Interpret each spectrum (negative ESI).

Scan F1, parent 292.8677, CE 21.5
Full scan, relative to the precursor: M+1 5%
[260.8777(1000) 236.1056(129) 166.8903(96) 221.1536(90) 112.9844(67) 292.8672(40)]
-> Reads as inorganic or metal-containing ion. It comes off at 30.8 min.

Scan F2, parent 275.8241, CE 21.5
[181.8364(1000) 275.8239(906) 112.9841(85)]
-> Reads as inorganic or metal-containing ion. It comes off at 30.8 min.

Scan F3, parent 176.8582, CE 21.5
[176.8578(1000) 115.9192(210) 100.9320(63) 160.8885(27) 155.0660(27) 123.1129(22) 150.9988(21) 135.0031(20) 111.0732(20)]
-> Reads as inorganic or metal-containing ion. This scan alone may not settle the call. It comes off at 30.8 min.

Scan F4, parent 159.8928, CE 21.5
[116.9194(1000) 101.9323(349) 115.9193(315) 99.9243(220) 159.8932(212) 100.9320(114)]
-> Reads as inorganic or metal-containing ion. The spectrum may be mixed. It comes off at 30.8 min.

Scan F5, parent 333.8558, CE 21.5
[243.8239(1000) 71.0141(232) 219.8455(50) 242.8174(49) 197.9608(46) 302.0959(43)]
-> Reads as inorganic or metal-containing ion. It comes off at 30.8 min.

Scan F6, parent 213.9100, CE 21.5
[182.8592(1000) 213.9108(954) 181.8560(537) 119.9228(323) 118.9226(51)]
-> Reads as inorganic or metal-containing ion. The spectrum may be mixed. It comes off at 30.8 min.

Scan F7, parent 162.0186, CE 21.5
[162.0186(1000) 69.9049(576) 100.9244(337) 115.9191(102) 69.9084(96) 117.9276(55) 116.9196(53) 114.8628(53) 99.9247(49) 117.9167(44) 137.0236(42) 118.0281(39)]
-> Reads as inorganic or metal-containing ion. The spectrum may be mixed. It comes off at 30.8 min.

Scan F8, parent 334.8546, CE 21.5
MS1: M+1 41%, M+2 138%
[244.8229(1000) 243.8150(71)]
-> Reads as inorganic or metal-containing ion. This scan alone may not settle the call. It comes off at 30.8 min.

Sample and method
Sample origin: Solanum lycopersicum
Acquired on: Thermo Q Exactive Plus Orbitrap
Material: roots
Strain: Moneymaker
Extract: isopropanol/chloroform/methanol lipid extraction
Method: C30 reversed phase, negative mode
Treatment: control (no waterlogging)
This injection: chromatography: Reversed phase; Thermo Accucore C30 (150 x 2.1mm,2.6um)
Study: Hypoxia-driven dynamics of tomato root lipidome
